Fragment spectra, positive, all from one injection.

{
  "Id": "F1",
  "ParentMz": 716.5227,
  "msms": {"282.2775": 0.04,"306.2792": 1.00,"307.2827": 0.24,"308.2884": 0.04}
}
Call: Tentatively LNAPE 16:0/N-18:2, CCCCCC=CCC=CCCCCCCCC(=O)NCCOP(=O)(O)OCC(O)COC(=O)CCCCCCCCCCCCCCC or a related isomer (C39H74NO8P, [M+H]+). Likely class: Glycerophospholipids. RT 225 s. Energy setting: 20.
Candidates for C39H74NO8P [M+H]+, with the chance of each: LNAPE 16:0/N-18:2, CCCCCC=CCC=CCCCCCCCC(=O)NCCOP(=O)(O)OCC(O)COC(=O)CCCCCCCCCCCCCCC, p=0.69; CCCCCC=CCC=CCCCCCCCC(=O)NCCOP(=O)(O)OCC(COCCCCCCCCCCCCCC)OC(C)=O, p=0.08; CCCCCC=CCC=CCCCCCCCC(=O)NCCOP(=O)(O)OCC(COCCCCCCCCCCC(C)C)OC(=O)CC, p=0.04; something else, p=0.19
Assigned peaks: 306.2792 C20H36NO+

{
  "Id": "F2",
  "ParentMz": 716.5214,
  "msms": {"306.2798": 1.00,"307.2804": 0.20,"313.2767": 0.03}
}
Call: Tentatively LNAPE 16:0/N-18:2, CCCCCC=CCC=CCCCCCCCC(=O)NCCOP(=O)(O)OCC(O)COC(=O)CCCCCCCCCCCCCCC or a related isomer (C39H74NO8P, [M+H]+). Likely class: Glycerophospholipids. RT 227 s. Energy setting: 20.
Candidates for C39H74NO8P [M+H]+, with the chance of each: LNAPE 16:0/N-18:2, CCCCCC=CCC=CCCCCCCCC(=O)NCCOP(=O)(O)OCC(O)COC(=O)CCCCCCCCCCCCCCC, p=0.69; CCCCCC=CCC=CCCCCCCCC(=O)NCCOP(=O)(O)OCC(COCCCCCCCCCCCCCC)OC(C)=O, p=0.08; CCCCCC=CCC=CCCCCCCCC(=O)NCCOP(=O)(O)OCC(COCCCCCCCCCCC(C)C)OC(=O)CC, p=0.04; something else, p=0.19
Assigned peaks: 306.2798 C20H36NO+

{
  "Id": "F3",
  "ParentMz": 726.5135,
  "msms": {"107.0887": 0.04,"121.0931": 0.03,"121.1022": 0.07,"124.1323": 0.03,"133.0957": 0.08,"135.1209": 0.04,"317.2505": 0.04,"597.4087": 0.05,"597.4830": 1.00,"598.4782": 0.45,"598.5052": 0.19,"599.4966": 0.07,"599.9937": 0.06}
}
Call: Best ion formula, uncertain: C40H73NO8P+. RT 225 s. Energy setting: 20.

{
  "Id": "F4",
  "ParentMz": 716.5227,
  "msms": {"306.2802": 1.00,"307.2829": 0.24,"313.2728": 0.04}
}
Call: Tentatively LNAPE 16:0/N-18:2, CCCCCC=CCC=CCCCCCCCC(=O)NCCOP(=O)(O)OCC(O)COC(=O)CCCCCCCCCCCCCCC or a related isomer (C39H74NO8P, [M+H]+). Likely class: Glycerophospholipids. RT 226 s. Energy setting: 20.
Candidates for C39H74NO8P [M+H]+, with the chance of each: LNAPE 16:0/N-18:2, CCCCCC=CCC=CCCCCCCCC(=O)NCCOP(=O)(O)OCC(O)COC(=O)CCCCCCCCCCCCCCC, p=0.69; CCCCCC=CCC=CCCCCCCCC(=O)NCCOP(=O)(O)OCC(COCCCCCCCCCCCCCC)OC(C)=O, p=0.08; CCCCCC=CCC=CCCCCCCCC(=O)NCCOP(=O)(O)OCC(COCCCCCCCCCCC(C)C)OC(=O)CC, p=0.04; something else, p=0.19
Assigned peaks: 306.2802 C20H36NO+

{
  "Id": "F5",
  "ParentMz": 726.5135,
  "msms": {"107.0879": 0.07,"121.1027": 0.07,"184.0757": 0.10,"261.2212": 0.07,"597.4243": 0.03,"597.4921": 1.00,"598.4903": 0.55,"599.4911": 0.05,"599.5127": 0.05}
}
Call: Likely CCC=CCC=CCC=CCCCCCCCC(=O)OC(COC(=O)CCCCCCCC=CCC=CCCCCC)COP(=O)(O)OC or a close isomer (C40H69O8P, [M+NH4]+). Likely class: Glycerophospholipids. RT 226 s. Energy setting: 20.
Candidates, with the chance of each: CCC=CCC=CCC=CCCCCCCCC(=O)OC(COC(=O)CCCCCCCC=CCC=CCCCCC)COP(=O)(O)OC as [M+NH4]+, p=0.76; CCC=CCC=CCC=CCCCCCCCC(=O)OCC(COP(=O)(O)OCCNC)OC(=O)CCCCCCCC=CCCCCCC as [M+H]+, p=0.09; CCC=CCC=CCC=CCCCCCCCC(=O)OC(COC(=O)CCCCCCCC=CCCCCCC)COP(=O)(O)OCCNC as [M+H]+, p=0.03; something else, p=0.12
Assigned peaks: 184.0757 C12H10NO+; 261.2212 C18H29O+; 597.4921 C39H65O4+

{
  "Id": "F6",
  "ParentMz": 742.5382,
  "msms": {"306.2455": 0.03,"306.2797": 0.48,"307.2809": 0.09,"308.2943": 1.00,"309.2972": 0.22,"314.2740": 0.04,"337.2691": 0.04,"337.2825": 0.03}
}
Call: C41H77NO8P+; most likely C41H76NO8P as [M+H]+. No structure assigned. Likely class: Glycerophospholipids. RT 228 s. Energy setting: 20.
Candidates for C41H76NO8P [M+H]+, with the chance of each: CCCCCC=CCC=CCCCCCCCC(=O)OCC(O)COP(=O)(O)OCCNC(=O)CCCCCCCCCC=CCCCCCC, p=0.30; something else, p=0.70
Assigned peaks: 306.2797 C20H36NO+; 308.2943 C20H38NO+

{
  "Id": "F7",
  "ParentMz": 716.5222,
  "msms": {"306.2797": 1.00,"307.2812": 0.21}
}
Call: Tentatively LNAPE 16:0/N-18:2, CCCCCC=CCC=CCCCCCCCC(=O)NCCOP(=O)(O)OCC(O)COC(=O)CCCCCCCCCCCCCCC or a related isomer (C39H74NO8P, [M+H]+). Likely class: Glycerophospholipids. RT 227 s. Energy setting: 20.
Candidates for C39H74NO8P [M+H]+, with the chance of each: LNAPE 16:0/N-18:2, CCCCCC=CCC=CCCCCCCCC(=O)NCCOP(=O)(O)OCC(O)COC(=O)CCCCCCCCCCCCCCC, p=0.69; CCCCCC=CCC=CCCCCCCCC(=O)NCCOP(=O)(O)OCC(COCCCCCCCCCCCCCC)OC(C)=O, p=0.08; CCCCCC=CCC=CCCCCCCCC(=O)NCCOP(=O)(O)OCC(COCCCCCCCCCCC(C)C)OC(=O)CC, p=0.04; something else, p=0.19
Assigned peaks: 306.2797 C20H36NO+

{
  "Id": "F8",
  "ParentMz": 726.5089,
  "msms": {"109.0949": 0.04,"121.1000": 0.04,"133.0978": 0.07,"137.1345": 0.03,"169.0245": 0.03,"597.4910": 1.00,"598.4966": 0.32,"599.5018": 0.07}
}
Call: Tentatively CCC=CCC=CCC=CCCCCCCCC(=O)OC(COC(=O)CCCCCCCC=CCC=CCCCCC)COP(=O)(O)OC or a related isomer (C40H69O8P, [M+NH4]+). Likely class: Glycerophospholipids. RT 228 s. Energy setting: 20.
Candidates for C40H69O8P [M+NH4]+, with the chance of each: CCC=CCC=CCC=CCCCCCCCC(=O)OC(COC(=O)CCCCCCCC=CCC=CCCCCC)COP(=O)(O)OC, p=0.63; CCC=CCC=CCC=CCCCCCCCCCC(=O)OC(COC(=O)CCCCCCCC=CCC=CCCC)COP(=O)(O)OC, p=0.03; something else, p=0.34
Assigned peaks: 121.1000 C9H13+; 597.4910 C39H65O4+

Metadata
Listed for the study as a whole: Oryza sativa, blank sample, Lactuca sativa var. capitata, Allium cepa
Acquired on: Waters Xevo G2 Q-Tof
Sample metadata: cultivar: Nanbu komugi; organism: Triticum aestivum; tissue: Endosperm
Dataset: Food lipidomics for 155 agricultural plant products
